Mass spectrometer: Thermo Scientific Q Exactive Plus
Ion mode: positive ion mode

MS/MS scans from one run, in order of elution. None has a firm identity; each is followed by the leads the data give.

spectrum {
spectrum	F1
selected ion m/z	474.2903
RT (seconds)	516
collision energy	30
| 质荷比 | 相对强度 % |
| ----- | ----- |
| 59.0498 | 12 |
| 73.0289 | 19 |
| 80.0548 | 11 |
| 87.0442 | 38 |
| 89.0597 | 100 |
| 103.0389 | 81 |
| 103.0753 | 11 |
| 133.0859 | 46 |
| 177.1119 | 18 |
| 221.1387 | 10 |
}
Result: Reads as multiply charged ion. This ion alone may not settle the call. Confidence 0.90.

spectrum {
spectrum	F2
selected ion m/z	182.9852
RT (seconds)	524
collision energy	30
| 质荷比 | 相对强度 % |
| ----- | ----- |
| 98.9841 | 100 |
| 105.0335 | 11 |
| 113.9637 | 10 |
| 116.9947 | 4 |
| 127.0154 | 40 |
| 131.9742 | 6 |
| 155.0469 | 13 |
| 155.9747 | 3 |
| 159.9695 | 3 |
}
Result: Reads as inorganic or metal-containing ion. Confidence 0.80. The spectrum may be mixed.

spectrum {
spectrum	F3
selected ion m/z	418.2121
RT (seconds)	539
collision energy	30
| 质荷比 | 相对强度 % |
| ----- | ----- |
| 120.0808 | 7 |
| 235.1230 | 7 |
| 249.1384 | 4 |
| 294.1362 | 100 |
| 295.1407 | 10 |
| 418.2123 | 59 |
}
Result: Formula candidates: C25H28N3O3+ (score 0.89, explains 84%). Top candidate: [M+H]+ of C25H27N3O3. Under C25H28N3O3+: fragment formulas: 249.1384 C17H17N2+, 235.1230 C16H15N2+, 120.0808 C8H10N+.

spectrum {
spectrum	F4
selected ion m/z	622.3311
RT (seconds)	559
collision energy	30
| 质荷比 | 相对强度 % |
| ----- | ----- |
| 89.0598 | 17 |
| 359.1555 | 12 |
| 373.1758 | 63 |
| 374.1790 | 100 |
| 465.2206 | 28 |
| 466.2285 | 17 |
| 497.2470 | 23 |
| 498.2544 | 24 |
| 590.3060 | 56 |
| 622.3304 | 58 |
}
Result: Ion C34H45N4O7+, likely [M+H]+ of C34H44N4O7; structure open. What was isolated is the M+1 isotope of that ion. Confidence 0.72.

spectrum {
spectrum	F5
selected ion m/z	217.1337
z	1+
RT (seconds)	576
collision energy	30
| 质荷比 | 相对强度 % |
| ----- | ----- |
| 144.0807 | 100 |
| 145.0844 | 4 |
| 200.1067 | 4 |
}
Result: Tentatively C3:0 Tryptamine, CCC(=O)NCCc1c[nH]c2ccccc12 or a related isomer (C13H16N2O, [M+H]+). Class: Indoles and derivatives. Confidence 0.64.
Peaks: 144.0807 C10H10N+ (C3H7NO lost)
Candidates for C13H16N2O [M+H]+, with the chance of each: C3:0 Tryptamine, CCC(=O)NCCc1c[nH]c2ccccc12: 0.28 | other: 0.72

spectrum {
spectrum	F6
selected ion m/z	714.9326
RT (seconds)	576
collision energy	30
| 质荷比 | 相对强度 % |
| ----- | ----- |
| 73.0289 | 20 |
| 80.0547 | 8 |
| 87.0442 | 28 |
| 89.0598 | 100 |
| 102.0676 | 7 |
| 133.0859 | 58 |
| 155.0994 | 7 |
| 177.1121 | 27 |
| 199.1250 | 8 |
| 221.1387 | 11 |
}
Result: Fragments with one fitting formula: 89.0598 C4H9O2+, 87.0442 C4H7O2+, 73.0289 C3H5O2+. Possible markers: 89.0598 (polyethylene glycol unit). The spectrum may be mixed.

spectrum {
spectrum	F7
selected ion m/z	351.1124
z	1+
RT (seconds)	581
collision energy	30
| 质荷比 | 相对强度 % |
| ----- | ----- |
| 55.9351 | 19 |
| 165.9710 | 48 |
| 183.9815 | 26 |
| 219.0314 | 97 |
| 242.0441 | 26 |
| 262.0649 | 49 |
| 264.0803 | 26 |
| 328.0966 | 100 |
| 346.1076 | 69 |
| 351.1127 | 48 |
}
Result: Not annotated.

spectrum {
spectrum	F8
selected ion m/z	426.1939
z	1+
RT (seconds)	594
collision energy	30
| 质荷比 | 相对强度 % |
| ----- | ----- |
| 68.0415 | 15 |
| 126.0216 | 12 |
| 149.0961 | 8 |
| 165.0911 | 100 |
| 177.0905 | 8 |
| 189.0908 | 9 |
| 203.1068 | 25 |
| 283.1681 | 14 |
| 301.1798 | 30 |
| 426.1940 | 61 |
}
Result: Ion C21H32NO6S+, likely [M+H]+ of C21H31NO6S; structure open. Confidence 0.80.
Peaks: 126.0216 C2H8NO3S+ | 149.0961 C10H13O+ | 165.0911 C10H13O2+ | 177.0905 C11H13O2+ | 189.0908 C12H13O2+ | 203.1068 C13H15O2+ | 283.1681 C19H23O2+ | 301.1798 C19H25O3+ | 426.1940 C21H32NO6S+ precursor

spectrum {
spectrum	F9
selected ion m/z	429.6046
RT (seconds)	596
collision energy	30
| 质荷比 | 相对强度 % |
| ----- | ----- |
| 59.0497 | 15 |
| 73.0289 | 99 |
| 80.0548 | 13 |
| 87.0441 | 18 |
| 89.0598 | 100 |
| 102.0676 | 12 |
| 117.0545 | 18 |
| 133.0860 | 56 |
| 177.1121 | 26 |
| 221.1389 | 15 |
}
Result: Fragments with one fitting formula: 117.0545 C5H9O3+, 89.0598 C4H9O2+, 87.0441 C4H7O2+, 73.0289 C3H5O2+, 59.0497 C3H7O+. Possible markers: 89.0598 (polyethylene glycol unit). The spectrum may be mixed.

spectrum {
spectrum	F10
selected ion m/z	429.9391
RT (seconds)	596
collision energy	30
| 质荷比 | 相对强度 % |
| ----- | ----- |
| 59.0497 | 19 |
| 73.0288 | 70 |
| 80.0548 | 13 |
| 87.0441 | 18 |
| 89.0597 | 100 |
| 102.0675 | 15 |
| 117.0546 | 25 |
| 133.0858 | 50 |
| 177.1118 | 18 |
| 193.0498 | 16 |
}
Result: Fragments with one fitting formula: 117.0546 C5H9O3+, 89.0597 C4H9O2+, 87.0441 C4H7O2+, 73.0288 C3H5O2+, 59.0497 C3H7O+. Possible markers: 89.0597 (polyethylene glycol unit). The spectrum may be mixed.

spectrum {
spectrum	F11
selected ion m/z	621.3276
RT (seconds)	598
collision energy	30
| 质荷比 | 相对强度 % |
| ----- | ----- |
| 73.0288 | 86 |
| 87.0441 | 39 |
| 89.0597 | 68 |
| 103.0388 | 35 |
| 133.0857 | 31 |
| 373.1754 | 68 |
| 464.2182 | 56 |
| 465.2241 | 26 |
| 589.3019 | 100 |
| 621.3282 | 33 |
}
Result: Ion C34H45N4O7+, likely [M+H]+ of C34H44N4O7; structure open. Class: Tetrapyrroles and derivatives. Confidence 0.75. The spectrum may be mixed.
Peaks: 73.0288 C3H5O2+ | 87.0441 C4H7O2+ | 103.0388 C4H7O3+ | 373.1754 C20H25N2O5+ | 464.2182 C26H30N3O5+ | 589.3019 C33H41N4O6+ (CH4O lost) | 621.3282 C34H45N4O7+ precursor

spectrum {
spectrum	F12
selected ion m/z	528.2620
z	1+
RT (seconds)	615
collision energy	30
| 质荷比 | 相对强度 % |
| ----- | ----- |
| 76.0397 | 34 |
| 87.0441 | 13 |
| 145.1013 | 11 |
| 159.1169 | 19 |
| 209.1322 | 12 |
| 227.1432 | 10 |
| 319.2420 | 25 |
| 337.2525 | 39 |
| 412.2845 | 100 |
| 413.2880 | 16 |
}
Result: Ion formula probably C26H42NO8S+. This ion alone may not settle the call. Confidence 0.76.
Peaks: 76.0397 C2H6NO2+ | 87.0441 C4H7O2+ | 145.1013 C11H13+ | 159.1169 C12H15+ | 209.1322 C16H17+ | 227.1432 C16H19O+ | 319.2420 C24H31+ | 337.2525 C24H33O+

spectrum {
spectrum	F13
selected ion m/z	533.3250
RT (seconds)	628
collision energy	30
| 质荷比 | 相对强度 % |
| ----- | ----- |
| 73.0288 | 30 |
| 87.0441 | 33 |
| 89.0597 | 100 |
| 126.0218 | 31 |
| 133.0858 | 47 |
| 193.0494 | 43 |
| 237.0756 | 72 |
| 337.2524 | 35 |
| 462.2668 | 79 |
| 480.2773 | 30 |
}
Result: [M+NH4]+ of C26H45NO7S; probably Taurocholic acid, CC(CCC(=O)NCCS(=O)(=O)O)C1CCC2C3C(O)CC4CC(O)CCC4(C)C3CC(O)C12C or a near isomer. Class: Steroids and steroid derivatives. Confidence 0.76. The spectrum may be mixed.
Peaks: 73.0288 C3H5O2+ | 87.0441 C4H7O2+ | 126.0218 C2H8NO3S+ | 193.0494 C10H9O4+ | 237.0756 C12H13O5+ | 462.2668 C26H40NO4S+ (H9NO3 lost) | 480.2773 C26H42NO5S+ (2 H2O + NH3 lost)
Candidates for C26H45NO7S [M+NH4]+, with the chance of each: Taurocholic acid, CC(CCC(=O)NCCS(=O)(=O)O)C1CCC2C3C(O)CC4CC(O)CCC4(C)C3CC(O)C12C: 0.19 | CC(CCC(=O)NCCS(=O)(=O)O)C1CCC2C3(O)CCC4CC(O)CCC4(C)C3CC(O)C12C: 0.07 | other: 0.74

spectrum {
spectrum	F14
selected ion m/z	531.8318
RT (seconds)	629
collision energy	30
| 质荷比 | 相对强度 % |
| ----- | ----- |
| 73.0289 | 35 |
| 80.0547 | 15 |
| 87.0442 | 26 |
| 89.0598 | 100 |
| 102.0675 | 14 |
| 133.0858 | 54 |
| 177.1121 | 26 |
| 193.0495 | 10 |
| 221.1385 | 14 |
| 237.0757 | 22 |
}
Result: Fragments with one fitting formula: 89.0598 C4H9O2+, 87.0442 C4H7O2+, 73.0289 C3H5O2+. Possible markers: 89.0598 (polyethylene glycol unit). The spectrum may be mixed.

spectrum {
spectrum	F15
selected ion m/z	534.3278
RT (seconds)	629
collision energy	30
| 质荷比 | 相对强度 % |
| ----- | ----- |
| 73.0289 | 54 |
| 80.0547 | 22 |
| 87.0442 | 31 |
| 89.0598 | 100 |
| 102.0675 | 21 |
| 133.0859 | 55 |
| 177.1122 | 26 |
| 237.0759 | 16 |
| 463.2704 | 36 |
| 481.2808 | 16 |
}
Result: Tentatively Taurocholic acid, CC(CCC(=O)NCCS(=O)(=O)O)C1CCC2C3C(O)CC4CC(O)CCC4(C)C3CC(O)C12C or a related isomer (C26H45NO7S, [M+NH4]+). What was isolated is the M+1 isotope of that ion. Confidence 0.69. The spectrum may be mixed.
